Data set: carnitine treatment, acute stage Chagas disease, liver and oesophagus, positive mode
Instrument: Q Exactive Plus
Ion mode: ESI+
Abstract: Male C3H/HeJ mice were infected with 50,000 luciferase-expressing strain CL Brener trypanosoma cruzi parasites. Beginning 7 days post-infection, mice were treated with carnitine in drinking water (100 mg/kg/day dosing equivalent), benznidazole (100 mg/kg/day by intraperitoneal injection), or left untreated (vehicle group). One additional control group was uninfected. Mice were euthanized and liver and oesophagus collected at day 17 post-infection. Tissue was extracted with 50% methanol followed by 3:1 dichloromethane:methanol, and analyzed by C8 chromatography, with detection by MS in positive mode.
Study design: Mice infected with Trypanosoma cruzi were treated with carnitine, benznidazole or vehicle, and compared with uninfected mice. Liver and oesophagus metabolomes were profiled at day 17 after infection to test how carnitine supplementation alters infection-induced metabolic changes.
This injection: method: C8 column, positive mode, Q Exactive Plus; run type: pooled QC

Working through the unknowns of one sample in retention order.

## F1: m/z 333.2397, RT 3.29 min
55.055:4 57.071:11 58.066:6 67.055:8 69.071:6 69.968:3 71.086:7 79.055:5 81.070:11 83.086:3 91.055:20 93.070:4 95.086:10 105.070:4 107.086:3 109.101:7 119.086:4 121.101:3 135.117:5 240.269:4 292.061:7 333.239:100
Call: A weak lead: FA 18:2;O methyl ester, C19H34O3, [M+Na]+. Another ion of the same compound would help confirm this. Estimated probability 0.60.
Assigned peaks: m/z 55.055 C4H7+; m/z 57.071 C4H9+; m/z 67.055 C5H7+; m/z 69.071 C5H9+; m/z 71.086 C5H11+; m/z 79.055 C6H7+; m/z 81.070 C6H9+; m/z 83.086 C6H11+; m/z 91.055 C7H7+; m/z 93.070 C7H9+; m/z 95.086 C7H11+; m/z 105.070 C8H9+; m/z 107.086 C8H11+; m/z 109.101 C8H13+; m/z 119.086 C9H11+; m/z 121.101 C9H13+; m/z 135.117 C10H15+ loss of C9H19NaO3; m/z 333.239 precursor

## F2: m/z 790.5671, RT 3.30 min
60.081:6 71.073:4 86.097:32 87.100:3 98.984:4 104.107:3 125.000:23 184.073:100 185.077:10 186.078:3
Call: Small ions: 86.097 C5H12N+, 60.081 C3H10N+. Formula: undetermined. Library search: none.

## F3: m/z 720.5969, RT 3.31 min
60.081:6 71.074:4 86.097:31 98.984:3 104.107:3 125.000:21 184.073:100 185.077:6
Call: Small ions: 86.097 C5H12N+, 60.081 C3H10N+. Candidate ion formulas, none certain: C39H83N3O6P+ (96% of fragment height). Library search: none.

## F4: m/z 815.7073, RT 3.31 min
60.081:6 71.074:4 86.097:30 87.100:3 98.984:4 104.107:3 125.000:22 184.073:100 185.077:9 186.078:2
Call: Small ions: 86.097 C5H12N+, 60.081 C3H10N+. Formula: undetermined. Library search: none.

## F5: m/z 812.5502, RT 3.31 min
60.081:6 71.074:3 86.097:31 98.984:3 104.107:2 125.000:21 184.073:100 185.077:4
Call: Small ions: 86.097 C5H12N+, 60.081 C3H10N+. Formula: undetermined. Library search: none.

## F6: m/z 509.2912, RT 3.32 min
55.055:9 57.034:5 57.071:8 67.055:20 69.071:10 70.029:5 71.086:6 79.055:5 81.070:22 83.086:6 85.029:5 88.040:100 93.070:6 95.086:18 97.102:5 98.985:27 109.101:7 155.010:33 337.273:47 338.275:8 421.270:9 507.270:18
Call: Small ions: 109.101 C8H13+, 95.086 C7H11+, 93.070 C7H9+, 88.040 C3H6NO2+, 83.086 C6H11+, 81.070 C6H9+, 79.055 C6H7+, 71.086 C5H11+, 69.071 C5H9+, 67.055 C5H7+, 57.071 C4H9+, 55.055 C4H7+. Formula: undetermined. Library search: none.

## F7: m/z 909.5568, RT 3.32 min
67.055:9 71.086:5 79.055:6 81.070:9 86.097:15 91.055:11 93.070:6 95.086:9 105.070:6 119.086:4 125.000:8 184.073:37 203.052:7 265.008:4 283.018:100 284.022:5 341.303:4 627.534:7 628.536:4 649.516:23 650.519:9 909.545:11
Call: Small ions: 105.070 C8H9+, 95.086 C7H11+, 93.070 C7H9+, 91.055 C7H7+, 86.097 C5H12N+, 81.070 C6H9+, 79.055 C6H7+, 71.086 C5H11+, 67.055 C5H7+. Formula: undetermined. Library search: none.

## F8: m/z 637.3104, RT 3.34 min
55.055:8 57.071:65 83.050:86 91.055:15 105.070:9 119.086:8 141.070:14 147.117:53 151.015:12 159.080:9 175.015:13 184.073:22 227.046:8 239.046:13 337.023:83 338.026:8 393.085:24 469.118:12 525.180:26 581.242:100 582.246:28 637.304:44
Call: Best ion formula, uncertain: C33H51O8P2+. Estimated probability 0.66.
Assigned peaks: m/z 55.055 C4H7+; m/z 57.071 C4H9+; m/z 83.050 C5H7O+; m/z 91.055 C7H7+; m/z 105.070 C8H9+; m/z 119.086 C9H11+; m/z 141.070 C11H9+; m/z 147.117 C11H15+; m/z 151.015 C4H8O4P+; m/z 159.080 C11H11O+; m/z 175.015 C6H8O4P+; m/z 184.073 C9H12O4+•; m/z 227.046 C10H12O4P+; m/z 393.085 C15H23O8P2+; m/z 469.118 C21H27O8P2+ loss of C12H24; m/z 525.180 C25H35O8P2+ loss of C8H16; m/z 581.242 C29H43O8P2+ loss of C4H8; m/z 637.304 precursor
Structure candidates for C33H50O8P2 [M+H]+, most likely first: CC(C)(C)c1ccc(OP2(=O)OCC3(CO2)COP(=O)(Oc2ccc(C(C)(C)C)cc2C(C)(C)C)OC3)c(C(C)(C)C)c1 (0.49); something else (0.51)

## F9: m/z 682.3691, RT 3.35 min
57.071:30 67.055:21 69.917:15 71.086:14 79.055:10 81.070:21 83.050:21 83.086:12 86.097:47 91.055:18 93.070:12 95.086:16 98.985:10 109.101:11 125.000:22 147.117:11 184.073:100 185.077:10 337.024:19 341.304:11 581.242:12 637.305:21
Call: Small ions: 147.117 C11H15+, 109.101 C8H13+, 95.086 C7H11+, 93.070 C7H9+, 91.055 C7H7+, 86.097 C5H12N+, 83.086 C6H11+, 83.050 C5H7O+, 81.070 C6H9+, 79.055 C6H7+, 71.086 C5H11+, 67.055 C5H7+, 57.071 C4H9+. Possible markers: 91.055 (benzyl or tropylium). Formula: undetermined. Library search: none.

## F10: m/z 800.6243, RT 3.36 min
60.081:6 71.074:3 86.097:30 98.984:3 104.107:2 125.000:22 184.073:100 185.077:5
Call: Small ions: 86.097 C5H12N+, 60.081 C3H10N+. Formula: undetermined. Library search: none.

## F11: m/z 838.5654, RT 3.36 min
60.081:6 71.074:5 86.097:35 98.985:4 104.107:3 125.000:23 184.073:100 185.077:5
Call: Small ions: 86.097 C5H12N+, 60.081 C3H10N+. Formula: undetermined. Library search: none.

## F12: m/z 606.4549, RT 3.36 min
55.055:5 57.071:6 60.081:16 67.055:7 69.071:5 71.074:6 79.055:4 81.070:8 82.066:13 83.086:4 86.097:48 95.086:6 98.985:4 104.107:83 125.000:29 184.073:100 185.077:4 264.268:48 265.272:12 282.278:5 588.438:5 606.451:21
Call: Small ions: 104.107 C5H14NO+, 95.086 C7H11+, 86.097 C5H12N+, 82.066 C5H8N+, 81.070 C6H9+, 69.071 C5H9+, 67.055 C5H7+, 60.081 C3H10N+, 57.071 C4H9+, 55.055 C4H7+. Possible markers: 104.107 (choline). Formula: undetermined. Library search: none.

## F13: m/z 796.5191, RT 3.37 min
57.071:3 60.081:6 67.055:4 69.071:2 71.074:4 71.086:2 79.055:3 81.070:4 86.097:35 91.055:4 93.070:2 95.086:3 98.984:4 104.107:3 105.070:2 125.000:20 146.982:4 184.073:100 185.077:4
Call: Small ions: 86.097 C5H12N+, 60.081 C3H10N+. Formula: undetermined. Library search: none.

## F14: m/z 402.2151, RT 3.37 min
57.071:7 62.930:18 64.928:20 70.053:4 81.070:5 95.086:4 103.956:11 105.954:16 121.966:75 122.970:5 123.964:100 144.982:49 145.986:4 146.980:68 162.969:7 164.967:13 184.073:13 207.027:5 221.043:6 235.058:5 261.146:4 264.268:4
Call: Small ions: 81.070 C6H9+, 57.071 C4H9+. Formula: undetermined. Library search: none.

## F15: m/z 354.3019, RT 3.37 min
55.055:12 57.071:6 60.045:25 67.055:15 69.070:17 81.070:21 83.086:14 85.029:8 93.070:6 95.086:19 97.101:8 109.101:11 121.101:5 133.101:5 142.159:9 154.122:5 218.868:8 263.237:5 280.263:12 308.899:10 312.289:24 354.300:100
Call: Ion C21H40NO3+, likely [M+H]+ of C21H39NO3; structure open. Class: Fatty Acyls. Estimated probability 0.76.
Assigned peaks: m/z 55.055 C4H7+; m/z 57.071 C4H9+; m/z 60.045 C2H6NO+; m/z 67.055 C5H7+; m/z 69.070 C5H9+; m/z 81.070 C6H9+; m/z 83.086 C6H11+; m/z 85.029 C4H5O2+; m/z 93.070 C7H9+; m/z 95.086 C7H11+; m/z 97.101 C7H13+; m/z 109.101 C8H13+; m/z 121.101 C9H13+; m/z 133.101 C10H13+; m/z 142.159 C9H20N+; m/z 154.122 C9H16NO+; m/z 263.237 C18H31O+ loss of C3H9NO2; m/z 280.263 C18H34NO+ loss of C3H6O2; m/z 312.289 C19H38NO2+ loss of C2H2O; m/z 354.300 precursor
Structure candidates, most likely first: methyl 10-acetamido-9-hydroxyoctadecanoate, CCCCCCCCC(NC(C)=O)C(O)CCCCCCCC(=O)OC as [M+H-H2O]+ (0.18); CCCCCCCCC1N=C(C)OC1CCCCCCCC(=O)OC as [M+H]+ (0.08); methyl 8-[(2S,3R)-1-acetyl-3-octylaziridin-2-yl]octanoate, CCCCCCCCC1C(CCCCCCCC(=O)OC)N1C(C)=O as [M+H]+ (0.07); CCCCCCCCC1OC(C)=NC1CCCCCCCC(=O)OC as [M+H]+ (0.06); something else (0.61)

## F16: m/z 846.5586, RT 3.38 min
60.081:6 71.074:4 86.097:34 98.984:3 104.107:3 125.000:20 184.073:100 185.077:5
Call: A weak lead: PC 40:7;O2, C48H82NO10P, [M+H-H2O]+. Estimated probability 0.67.
Assigned peaks: m/z 60.081 C3H10N+; m/z 86.097 C5H12N+; m/z 125.000 C2H6O4P+; m/z 184.073 C5H15NO4P+

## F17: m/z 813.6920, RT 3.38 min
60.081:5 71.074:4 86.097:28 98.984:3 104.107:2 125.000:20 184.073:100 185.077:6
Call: Small ions: 86.097 C5H12N+, 60.081 C3H10N+. Formula: undetermined. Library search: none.

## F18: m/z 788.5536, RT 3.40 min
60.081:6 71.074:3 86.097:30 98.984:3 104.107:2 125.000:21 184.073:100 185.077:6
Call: Best ion formula, uncertain: C44H80NNaO7P+. Class: Glycerophospholipids. Estimated probability 0.89.
Assigned peaks: m/z 60.081 C3H10N+; m/z 86.097 C5H12N+

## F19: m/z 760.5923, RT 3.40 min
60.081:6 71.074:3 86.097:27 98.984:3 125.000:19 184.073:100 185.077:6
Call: Small ions: 86.097 C5H12N+, 60.081 C3H10N+. Formula: undetermined. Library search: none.

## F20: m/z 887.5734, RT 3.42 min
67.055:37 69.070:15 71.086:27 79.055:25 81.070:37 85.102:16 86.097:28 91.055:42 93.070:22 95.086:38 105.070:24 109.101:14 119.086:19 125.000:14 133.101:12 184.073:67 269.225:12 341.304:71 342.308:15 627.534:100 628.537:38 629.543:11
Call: Best ion formula, uncertain: C46H84N2O12P+. Another ion of the same compound would help confirm this. Estimated probability 0.59.
Assigned peaks: m/z 67.055 C5H7+; m/z 69.070 C5H9+; m/z 71.086 C5H11+; m/z 79.055 C6H7+; m/z 81.070 C6H9+; m/z 85.102 C6H13+; m/z 86.097 C5H12N+; m/z 91.055 C7H7+; m/z 93.070 C7H9+; m/z 95.086 C7H11+; m/z 105.070 C8H9+; m/z 109.101 C8H13+; m/z 119.086 C9H11+; m/z 125.000 C2H6O4P+; m/z 133.101 C10H13+; m/z 184.073 C5H15NO4P+; m/z 269.225 C20H29+; m/z 341.304 C21H41O3+

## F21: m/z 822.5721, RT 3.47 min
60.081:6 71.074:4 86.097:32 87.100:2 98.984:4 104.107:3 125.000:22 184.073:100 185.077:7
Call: Small ions: 86.097 C5H12N+, 60.081 C3H10N+. Formula: undetermined. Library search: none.

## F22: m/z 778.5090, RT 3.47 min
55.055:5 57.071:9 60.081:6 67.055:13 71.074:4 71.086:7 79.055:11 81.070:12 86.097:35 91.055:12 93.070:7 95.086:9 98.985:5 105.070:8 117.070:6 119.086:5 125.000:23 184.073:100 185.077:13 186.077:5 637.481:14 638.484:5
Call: Small ions: 117.070 C9H9+, 105.070 C8H9+, 95.086 C7H11+, 93.070 C7H9+, 91.055 C7H7+, 86.097 C5H12N+, 81.070 C6H9+, 79.055 C6H7+, 71.086 C5H11+, 67.055 C5H7+, 60.081 C3H10N+, 57.071 C4H9+. Formula: undetermined. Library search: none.
